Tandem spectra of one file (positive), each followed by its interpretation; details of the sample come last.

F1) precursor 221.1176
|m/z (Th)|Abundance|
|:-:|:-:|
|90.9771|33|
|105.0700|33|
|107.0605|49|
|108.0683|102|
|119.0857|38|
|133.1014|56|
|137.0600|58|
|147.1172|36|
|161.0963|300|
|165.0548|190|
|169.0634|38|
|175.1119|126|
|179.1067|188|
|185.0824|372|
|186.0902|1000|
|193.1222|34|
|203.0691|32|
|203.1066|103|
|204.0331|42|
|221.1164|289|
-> Likely formula C13H16O3 ([M+H]+, ion C13H17O3+). Retention 2.0 min.

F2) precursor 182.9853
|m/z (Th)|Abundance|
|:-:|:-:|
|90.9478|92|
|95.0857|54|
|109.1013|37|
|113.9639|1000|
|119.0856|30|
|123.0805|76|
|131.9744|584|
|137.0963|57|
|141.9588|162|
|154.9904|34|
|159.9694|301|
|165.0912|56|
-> Reads as inorganic or metal-containing ion. This scan alone may not settle the call. Retention 2.1 min.

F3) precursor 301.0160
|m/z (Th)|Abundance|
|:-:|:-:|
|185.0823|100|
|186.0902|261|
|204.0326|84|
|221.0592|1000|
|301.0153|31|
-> Precursor loses SO3 to 221.0592. Tentative formulas, best first: C10H10ClN4O3S+ (score 0.41, explains 96%). Retention 2.1 min.

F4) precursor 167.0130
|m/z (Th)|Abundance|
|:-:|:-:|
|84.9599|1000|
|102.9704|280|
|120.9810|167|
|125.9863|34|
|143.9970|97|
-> Reads as inorganic or metal-containing ion. Retention 2.1 min.

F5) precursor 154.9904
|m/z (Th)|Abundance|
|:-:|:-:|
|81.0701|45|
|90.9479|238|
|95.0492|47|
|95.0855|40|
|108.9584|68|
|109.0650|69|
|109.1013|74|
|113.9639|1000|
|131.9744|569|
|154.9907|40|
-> Likely iron adduct ion: FeC4H7N2O+. Retention 2.2 min.

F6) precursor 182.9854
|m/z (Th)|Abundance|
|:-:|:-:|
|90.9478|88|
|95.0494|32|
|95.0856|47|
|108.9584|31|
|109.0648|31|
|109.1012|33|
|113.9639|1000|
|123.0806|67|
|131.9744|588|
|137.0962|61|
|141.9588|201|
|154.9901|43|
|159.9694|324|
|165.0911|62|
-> Reads as inorganic or metal-containing ion. This scan alone may not settle the call. Retention 2.2 min.

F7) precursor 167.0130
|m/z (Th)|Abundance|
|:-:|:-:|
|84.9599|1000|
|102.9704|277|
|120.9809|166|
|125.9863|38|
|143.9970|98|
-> Reads as inorganic or metal-containing ion. Retention 2.2 min.

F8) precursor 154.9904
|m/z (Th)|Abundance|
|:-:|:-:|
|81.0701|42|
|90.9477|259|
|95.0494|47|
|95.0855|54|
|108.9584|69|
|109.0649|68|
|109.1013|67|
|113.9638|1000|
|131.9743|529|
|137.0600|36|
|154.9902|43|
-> Likely iron adduct ion: FeC4H7N2O+. Retention 2.3 min.

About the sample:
MS platform: Q Exactive
Sample metadata: run type: blank
Dataset: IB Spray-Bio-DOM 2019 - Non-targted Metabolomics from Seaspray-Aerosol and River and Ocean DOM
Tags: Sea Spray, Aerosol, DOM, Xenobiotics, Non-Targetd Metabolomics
